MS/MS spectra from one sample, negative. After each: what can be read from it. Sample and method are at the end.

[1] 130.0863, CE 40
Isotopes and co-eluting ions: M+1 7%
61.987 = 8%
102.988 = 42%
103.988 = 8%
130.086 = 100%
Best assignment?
Tentative composition C6H12NO2-. tR 243 s.

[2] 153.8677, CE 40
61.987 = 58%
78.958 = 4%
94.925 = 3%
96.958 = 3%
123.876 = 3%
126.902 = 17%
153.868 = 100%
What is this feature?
Likely inorganic or metal-containing ion. tR 243 s.

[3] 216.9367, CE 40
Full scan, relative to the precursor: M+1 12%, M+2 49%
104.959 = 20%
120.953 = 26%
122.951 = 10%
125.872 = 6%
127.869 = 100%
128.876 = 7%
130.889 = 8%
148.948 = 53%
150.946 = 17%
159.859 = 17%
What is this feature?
Likely inorganic or metal-containing ion. tR 243 s.

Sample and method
Source: Homo sapiens
Acquired on: Thermo Q Exactive HF-X Orbitrap
Preparation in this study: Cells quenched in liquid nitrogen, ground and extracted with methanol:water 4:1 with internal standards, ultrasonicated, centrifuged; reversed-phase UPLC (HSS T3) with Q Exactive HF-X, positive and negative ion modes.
Material: gastric cancer cells
Method: negative ion mode
Genotype: ESRP1 knockdown (shRNA)
Strain: SNU-668 Erastin-resistant
This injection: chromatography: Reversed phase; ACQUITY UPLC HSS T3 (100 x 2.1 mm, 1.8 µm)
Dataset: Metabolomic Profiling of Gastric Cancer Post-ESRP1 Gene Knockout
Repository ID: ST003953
